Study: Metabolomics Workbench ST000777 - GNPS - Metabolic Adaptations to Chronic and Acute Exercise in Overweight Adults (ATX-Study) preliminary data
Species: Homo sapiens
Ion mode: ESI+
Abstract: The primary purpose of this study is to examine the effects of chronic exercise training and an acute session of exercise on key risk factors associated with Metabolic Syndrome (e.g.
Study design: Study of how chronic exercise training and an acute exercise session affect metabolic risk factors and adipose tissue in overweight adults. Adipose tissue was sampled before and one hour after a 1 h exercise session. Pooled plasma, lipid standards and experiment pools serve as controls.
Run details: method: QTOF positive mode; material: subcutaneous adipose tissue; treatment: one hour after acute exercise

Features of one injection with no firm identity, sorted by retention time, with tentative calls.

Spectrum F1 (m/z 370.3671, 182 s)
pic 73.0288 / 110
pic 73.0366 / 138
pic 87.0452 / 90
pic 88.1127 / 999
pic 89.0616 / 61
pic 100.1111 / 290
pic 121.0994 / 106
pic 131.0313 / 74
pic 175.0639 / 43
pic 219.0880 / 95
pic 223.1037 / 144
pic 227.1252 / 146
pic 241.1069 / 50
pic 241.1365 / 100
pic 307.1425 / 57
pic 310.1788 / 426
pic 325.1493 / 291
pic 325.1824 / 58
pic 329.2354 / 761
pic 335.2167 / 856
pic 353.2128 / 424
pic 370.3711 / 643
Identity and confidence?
Best ion formula, uncertain: C23H48NO2+.

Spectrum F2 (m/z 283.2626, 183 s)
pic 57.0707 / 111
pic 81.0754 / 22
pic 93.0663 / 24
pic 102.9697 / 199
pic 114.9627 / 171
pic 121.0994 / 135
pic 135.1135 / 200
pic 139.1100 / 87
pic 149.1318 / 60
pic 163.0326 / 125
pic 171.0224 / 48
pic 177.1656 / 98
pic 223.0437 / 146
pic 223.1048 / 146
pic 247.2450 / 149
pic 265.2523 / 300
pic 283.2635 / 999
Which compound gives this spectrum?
Likely formula C18H34O2 ([M+H]+, ion C18H35O2+).

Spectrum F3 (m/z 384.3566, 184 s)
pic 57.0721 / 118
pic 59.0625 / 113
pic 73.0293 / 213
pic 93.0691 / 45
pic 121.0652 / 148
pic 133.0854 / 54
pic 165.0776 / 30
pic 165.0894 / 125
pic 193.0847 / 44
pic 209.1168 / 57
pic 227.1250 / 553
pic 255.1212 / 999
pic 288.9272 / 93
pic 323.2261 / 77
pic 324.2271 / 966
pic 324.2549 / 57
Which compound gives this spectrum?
Small ions: 121.0652 C8H9O+, 73.0293 C3H5O2+.

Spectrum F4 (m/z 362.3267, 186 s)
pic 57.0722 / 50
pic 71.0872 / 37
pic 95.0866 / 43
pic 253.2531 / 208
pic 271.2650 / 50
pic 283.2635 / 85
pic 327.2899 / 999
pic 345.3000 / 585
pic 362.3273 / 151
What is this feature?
Likely the lipid MG 17:0 (C20H40O4, [M+NH4]+).
Annotated peaks: 95.0866 C7H11+; 253.2531 C17H33O+; 271.2650 C17H35O2+ loss of C3H9NO2; 283.2635 C18H35O2+ loss of C2H9NO2; 327.2899 C20H39O3+ loss of H2O + NH3; 345.3000 C20H41O4+ loss of NH3; 362.3273 C20H44NO4+ (precursor)

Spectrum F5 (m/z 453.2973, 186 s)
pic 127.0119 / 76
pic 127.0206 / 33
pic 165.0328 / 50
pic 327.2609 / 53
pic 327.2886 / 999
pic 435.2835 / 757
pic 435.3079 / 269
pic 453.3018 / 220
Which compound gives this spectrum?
Tentative formulas, best first: C24H41N2O6+, score 0.12.

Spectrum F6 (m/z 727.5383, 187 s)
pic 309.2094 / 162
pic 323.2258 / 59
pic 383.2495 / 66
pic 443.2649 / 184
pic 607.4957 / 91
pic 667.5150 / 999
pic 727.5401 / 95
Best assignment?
Tentative formulas, best first: C40H76N2O7P+, score 0.08.

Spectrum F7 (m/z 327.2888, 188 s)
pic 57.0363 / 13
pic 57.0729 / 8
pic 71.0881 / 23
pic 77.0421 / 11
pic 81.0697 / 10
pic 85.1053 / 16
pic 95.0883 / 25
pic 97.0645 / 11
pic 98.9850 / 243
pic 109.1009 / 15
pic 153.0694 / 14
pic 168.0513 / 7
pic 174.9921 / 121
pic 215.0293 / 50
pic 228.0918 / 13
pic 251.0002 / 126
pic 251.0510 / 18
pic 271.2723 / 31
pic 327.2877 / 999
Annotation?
Best ion formula, uncertain: C20H39O3+. This spectrum alone may not be enough to confirm it.

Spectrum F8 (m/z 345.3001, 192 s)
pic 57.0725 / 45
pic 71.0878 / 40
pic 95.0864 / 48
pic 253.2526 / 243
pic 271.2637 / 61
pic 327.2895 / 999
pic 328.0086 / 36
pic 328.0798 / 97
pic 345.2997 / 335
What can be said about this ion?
A weak lead: MG 17:0, C20H40O4, [M+H]+.
Annotated peaks: 95.0864 C7H11+; 253.2526 C17H33O+ loss of C3H8O3; 271.2637 C17H35O2+ loss of C3H6O2; 327.2895 C20H39O3+ loss of H2O; 345.2997 C20H41O4+ (precursor)

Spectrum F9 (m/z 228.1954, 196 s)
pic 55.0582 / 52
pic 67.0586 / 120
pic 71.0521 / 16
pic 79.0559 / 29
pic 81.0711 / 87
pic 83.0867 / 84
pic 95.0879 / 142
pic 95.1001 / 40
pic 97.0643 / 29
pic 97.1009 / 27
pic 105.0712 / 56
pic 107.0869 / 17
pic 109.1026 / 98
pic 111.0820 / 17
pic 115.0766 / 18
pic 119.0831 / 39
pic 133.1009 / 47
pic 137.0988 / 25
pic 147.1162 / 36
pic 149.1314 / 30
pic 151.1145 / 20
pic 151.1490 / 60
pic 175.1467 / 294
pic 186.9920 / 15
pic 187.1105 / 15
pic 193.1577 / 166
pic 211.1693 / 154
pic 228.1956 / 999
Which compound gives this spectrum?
Ion formula C13H26NO2+; adduct and structure open.

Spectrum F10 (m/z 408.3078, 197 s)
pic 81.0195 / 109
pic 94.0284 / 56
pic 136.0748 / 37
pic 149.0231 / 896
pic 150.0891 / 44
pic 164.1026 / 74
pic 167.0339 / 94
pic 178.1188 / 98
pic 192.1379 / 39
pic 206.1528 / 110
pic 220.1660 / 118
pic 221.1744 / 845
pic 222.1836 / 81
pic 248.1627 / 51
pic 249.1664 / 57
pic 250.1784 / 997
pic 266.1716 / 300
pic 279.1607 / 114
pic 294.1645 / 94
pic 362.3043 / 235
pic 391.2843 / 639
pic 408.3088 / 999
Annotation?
Ion formula C24H42NO4+; adduct and structure open. A better scan would help confirm this.
Annotated peaks: 149.0231 C8H5O3+; 167.0339 C8H7O4+; 221.1744 C11H25O4+; 279.1607 C16H23O4+; 362.3043 C23H40NO2+ loss of CH2O2; 391.2843 C24H39O4+ loss of NH3; 408.3088 C24H42NO4+ (precursor)

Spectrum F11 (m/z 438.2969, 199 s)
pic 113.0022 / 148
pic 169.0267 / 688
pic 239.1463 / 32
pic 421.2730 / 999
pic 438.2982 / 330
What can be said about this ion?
Losses from the precursor: NH3 to 421.2730. Tentative formulas, best first: C21H45NO6P+, score 0.57. Assuming C21H45NO6P+: peaks explained: 421.2730 C21H42O6P+, 169.0267 C4H10O5P+.

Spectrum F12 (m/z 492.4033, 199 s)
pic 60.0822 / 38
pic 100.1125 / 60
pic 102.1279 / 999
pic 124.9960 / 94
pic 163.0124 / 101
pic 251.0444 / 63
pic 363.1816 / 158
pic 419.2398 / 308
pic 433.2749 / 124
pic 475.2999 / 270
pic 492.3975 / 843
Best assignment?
Small ions: 102.1279 C6H16N+, 100.1125 C6H14N+.

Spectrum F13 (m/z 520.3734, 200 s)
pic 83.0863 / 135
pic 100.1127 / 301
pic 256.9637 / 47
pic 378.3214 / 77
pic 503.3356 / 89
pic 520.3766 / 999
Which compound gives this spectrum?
Small ions: 100.1127 C6H14N+, 83.0863 C6H11+. Tentative formulas, best first: C27H55NO6P+, score 0.49; C29H50N3O5+, score 0.16.

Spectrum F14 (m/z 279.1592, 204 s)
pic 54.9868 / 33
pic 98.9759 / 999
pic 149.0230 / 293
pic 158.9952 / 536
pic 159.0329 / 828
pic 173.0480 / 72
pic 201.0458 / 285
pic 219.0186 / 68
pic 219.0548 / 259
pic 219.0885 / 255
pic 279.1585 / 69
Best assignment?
Likely calcium adduct ion: CaC10H27N2O4+.

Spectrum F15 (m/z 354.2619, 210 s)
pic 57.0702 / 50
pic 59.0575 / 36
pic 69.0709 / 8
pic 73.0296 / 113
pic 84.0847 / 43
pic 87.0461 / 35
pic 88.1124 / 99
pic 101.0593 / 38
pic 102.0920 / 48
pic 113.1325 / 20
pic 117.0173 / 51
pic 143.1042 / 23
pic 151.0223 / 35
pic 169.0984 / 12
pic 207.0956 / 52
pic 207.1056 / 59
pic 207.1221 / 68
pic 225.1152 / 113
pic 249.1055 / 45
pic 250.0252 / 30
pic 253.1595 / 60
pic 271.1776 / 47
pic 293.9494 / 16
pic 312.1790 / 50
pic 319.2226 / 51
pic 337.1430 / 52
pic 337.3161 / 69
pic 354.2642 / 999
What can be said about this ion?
Best ion formula, uncertain: C20H36NO4+.

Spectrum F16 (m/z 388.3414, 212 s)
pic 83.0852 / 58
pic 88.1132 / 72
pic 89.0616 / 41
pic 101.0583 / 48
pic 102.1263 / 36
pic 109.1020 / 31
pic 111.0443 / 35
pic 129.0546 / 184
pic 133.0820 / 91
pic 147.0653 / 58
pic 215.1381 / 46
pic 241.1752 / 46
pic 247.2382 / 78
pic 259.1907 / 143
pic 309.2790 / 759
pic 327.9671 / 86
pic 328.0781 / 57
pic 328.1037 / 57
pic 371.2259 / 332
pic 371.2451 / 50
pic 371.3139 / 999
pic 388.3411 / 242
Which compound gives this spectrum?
Tentatively 2-(2-hydroxyethoxy)ethyl (Z)-octadec-9-enoate, CCCCCCCCC=CCCCCCCCC(=O)OCCOCCO or a related isomer (C22H42O4, [M+NH4]+).
Possible structures for C22H42O4 [M+NH4]+ (probability): 2-(2-hydroxyethoxy)ethyl (Z)-octadec-9-enoate, CCCCCCCCC=CCCCCCCCC(=O)OCCOCCO: 55%; none of these: 45%
Annotated peaks: 83.0852 C6H11+; 129.0546 C6H9O3+; 147.0653 C6H11O4+; 259.1907 C14H27O4+; 309.2790 C20H37O2+ loss of C2H9NO2; 371.3139 C22H43O4+ loss of NH3; 388.3411 C22H46NO4+ (precursor)

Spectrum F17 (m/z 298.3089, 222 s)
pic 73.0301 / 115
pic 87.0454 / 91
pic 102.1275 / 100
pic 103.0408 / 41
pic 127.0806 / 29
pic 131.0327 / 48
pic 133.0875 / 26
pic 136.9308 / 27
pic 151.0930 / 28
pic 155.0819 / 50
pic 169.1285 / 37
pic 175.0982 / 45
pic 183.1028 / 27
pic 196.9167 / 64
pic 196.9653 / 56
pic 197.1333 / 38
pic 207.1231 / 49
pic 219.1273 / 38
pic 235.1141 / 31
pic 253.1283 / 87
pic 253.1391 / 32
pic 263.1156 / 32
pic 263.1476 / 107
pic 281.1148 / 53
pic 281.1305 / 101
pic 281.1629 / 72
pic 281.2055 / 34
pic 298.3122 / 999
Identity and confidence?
Best ion formula, uncertain: C19H40NO+.

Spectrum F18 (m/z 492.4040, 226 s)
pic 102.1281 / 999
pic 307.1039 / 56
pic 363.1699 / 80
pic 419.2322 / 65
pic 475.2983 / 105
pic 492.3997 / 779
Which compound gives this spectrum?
Small ions: 102.1281 C6H16N+. Tentative formulas, best first: C30H54NO4+, score 0.39.

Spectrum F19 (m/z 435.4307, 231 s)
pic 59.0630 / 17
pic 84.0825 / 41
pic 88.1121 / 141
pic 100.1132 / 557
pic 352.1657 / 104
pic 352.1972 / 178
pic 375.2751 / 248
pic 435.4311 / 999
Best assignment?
Small ions: 100.1132 C6H14N+, 88.1121 C5H14N+.
